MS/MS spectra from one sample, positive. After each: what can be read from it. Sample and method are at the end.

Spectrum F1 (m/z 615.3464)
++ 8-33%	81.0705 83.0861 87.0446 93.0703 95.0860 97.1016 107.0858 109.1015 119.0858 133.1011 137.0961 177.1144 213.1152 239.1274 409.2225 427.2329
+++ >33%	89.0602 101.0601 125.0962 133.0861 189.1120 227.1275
Low-mass fragments fit 119.0858 C9H11+, 109.1015 C8H13+, 107.0858 C8H11+, 101.0601 C5H9O2+, 97.1016 C7H13+, 95.0860 C7H11+, 93.0703 C7H9+, 89.0602 C4H9O2+, 87.0446 C4H7O2+, 83.0861 C6H11+, 81.0705 C6H9+. Possible markers: 89.0602 (polyethylene glycol unit). Elutes at 5.0 min.

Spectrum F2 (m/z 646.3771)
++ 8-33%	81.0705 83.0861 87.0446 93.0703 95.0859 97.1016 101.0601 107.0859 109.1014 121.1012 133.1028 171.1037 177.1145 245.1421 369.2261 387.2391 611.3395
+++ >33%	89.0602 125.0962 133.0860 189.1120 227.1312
Neutral losses: H2O + NH3 to 611.3395. Low-mass fragments fit 121.1012 C9H13+, 109.1014 C8H13+, 107.0859 C8H11+, 101.0601 C5H9O2+, 97.1016 C7H13+, 95.0859 C7H11+, 93.0703 C7H9+, 89.0602 C4H9O2+, 87.0446 C4H7O2+, 83.0861 C6H11+, 81.0705 C6H9+. Possible markers: 89.0602 (polyethylene glycol unit). Formula candidates: C32H56NO12+ (93% of fragment height); C30H57NNaO12+ (97% of fragment height). Elutes at 5.0 min.

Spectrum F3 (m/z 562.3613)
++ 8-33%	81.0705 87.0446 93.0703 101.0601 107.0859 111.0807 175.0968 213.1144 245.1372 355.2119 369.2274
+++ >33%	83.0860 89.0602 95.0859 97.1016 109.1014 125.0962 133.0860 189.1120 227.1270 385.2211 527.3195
Low-mass fragments fit 109.1014 C8H13+, 107.0859 C8H11+, 101.0601 C5H9O2+, 97.1016 C7H13+, 95.0859 C7H11+, 93.0703 C7H9+, 89.0602 C4H9O2+, 87.0446 C4H7O2+, 83.0860 C6H11+, 81.0705 C6H9+. Possible markers: 89.0602 (polyethylene glycol unit). Formula candidates: C28H52NO10+ (96% of fragment height); C27H53N3O7P+ (95% of fragment height). Elutes at 5.0 min.

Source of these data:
Source given for the study: environmental samples
Acquired on: Q Exactive
Study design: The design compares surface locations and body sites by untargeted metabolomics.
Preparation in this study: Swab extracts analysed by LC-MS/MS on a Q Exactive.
Material: car surface swab
Area: driver
Study: MS Human habitat Group 3
Keywords: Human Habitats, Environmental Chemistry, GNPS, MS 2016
